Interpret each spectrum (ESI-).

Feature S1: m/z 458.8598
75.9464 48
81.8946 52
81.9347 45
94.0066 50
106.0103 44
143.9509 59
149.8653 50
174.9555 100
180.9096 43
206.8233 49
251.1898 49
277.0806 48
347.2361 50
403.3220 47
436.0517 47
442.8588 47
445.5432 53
Reads as inorganic or metal-containing ion. (p = 0.65). RT = 721 s Collision energy 35.

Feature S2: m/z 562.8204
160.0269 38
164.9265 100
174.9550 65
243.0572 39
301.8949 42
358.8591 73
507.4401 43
Reads as inorganic or metal-containing ion. (p = 0.65). RT = 736 s Collision energy 35.

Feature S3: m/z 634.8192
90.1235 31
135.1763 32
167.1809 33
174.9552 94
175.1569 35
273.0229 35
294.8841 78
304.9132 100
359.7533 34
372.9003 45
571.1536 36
Reads as inorganic or metal-containing ion. This scan alone may not settle the call. (p = 0.78). RT = 739 s Collision energy 35.

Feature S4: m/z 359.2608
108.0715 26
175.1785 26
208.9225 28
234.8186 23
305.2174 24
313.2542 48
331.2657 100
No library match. Tentative formulas, best first: C23H35O3-, score 0.52; C20H39O3S-, score 0.29. If C23H35O3-: fragment formulas: 331.2657 C22H35O2-, 313.2542 C22H33O-. Mass differences fit CO to 331.2657, CH2O2 to 313.2542. RT = 742 s Collision energy 35.

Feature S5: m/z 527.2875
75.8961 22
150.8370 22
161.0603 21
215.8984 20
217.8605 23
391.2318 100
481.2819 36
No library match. Tentative formulas, best first: C27H43O10-, score 0.54; C28H39N4O6-, score 0.18; C33H39N2O4-, score 0.09. If C27H43O10-: fragment formulas: 481.2819 C26H41O8-, 391.2318 C19H35O8-, 161.0603 C10H9O2-. Mass differences fit CH2O2 to 481.2819. The spectrum may be mixed. RT = 744 s Collision energy 35.

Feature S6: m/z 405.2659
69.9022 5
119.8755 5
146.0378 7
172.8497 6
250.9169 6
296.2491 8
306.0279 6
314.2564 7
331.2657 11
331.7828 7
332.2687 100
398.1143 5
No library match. Tentative formulas, best first: C24H37O5-, score 0.26. Mass differences fit C2H2O3 to 331.2657. RT = 746 s Collision energy 35.

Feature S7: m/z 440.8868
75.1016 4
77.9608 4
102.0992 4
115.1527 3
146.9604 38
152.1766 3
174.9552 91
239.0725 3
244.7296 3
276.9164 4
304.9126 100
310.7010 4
Reads as inorganic or metal-containing ion. This scan alone may not settle the call. (p = 0.78). RT = 750 s Collision energy 35.

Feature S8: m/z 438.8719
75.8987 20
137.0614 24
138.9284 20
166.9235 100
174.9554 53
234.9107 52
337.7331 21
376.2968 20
Reads as inorganic or metal-containing ion. (p = 0.80) The spectrum may be mixed. RT = 757 s Collision energy 35.

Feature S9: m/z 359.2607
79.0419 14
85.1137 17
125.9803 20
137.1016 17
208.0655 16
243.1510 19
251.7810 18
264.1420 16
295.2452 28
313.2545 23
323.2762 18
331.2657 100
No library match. Tentative formulas, best first: C23H35O3-, score 0.29; C20H39O3S-, score 0.13. Mass differences fit CO to 331.2657, CH2O2 to 313.2545, CH2O2 + H2O to 295.2452. RT = 772 s Collision energy 35.

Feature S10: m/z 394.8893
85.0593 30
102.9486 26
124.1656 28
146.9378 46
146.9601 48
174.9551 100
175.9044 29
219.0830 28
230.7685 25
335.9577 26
Reads as inorganic or metal-containing ion. (p = 0.65). RT = 774 s Collision energy 35.

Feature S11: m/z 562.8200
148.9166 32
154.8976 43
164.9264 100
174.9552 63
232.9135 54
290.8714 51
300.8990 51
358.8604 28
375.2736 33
Reads as inorganic or metal-containing ion. (p = 0.80). RT = 781 s Collision energy 35.

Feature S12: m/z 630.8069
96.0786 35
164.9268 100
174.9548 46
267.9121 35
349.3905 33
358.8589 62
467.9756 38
Reads as inorganic or metal-containing ion. (p = 0.65). RT = 789 s Collision energy 35.

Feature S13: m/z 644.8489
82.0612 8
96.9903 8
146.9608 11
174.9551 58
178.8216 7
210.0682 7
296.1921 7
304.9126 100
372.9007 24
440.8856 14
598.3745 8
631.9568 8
Reads as inorganic or metal-containing ion. (p = 0.80). RT = 790 s Collision energy 35.

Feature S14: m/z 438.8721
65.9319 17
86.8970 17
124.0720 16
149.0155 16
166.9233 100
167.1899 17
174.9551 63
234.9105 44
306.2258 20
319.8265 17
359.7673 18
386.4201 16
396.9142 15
Reads as inorganic or metal-containing ion. This scan alone may not settle the call. (p = 0.78) The spectrum may be mixed. RT = 798 s Collision energy 35.

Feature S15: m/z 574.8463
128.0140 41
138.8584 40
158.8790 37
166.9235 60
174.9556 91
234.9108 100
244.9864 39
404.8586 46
Reads as inorganic or metal-containing ion. (p = 0.65). RT = 801 s Collision energy 35.

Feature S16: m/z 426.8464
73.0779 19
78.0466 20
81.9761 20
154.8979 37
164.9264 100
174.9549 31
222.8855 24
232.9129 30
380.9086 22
Reads as inorganic or metal-containing ion. (p = 0.80). RT = 802 s Collision energy 35.

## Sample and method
Organism or sample type: Homo sapiens
MS platform: Obitrap ID-X Tribrid
Material: tibial bone
Time: 2-10 days (fresh, pre-placement)
Clinical group: deceased body donor
Method: HILIC, negative ESI, metabolomics
Decomposition stage: Fresh
Data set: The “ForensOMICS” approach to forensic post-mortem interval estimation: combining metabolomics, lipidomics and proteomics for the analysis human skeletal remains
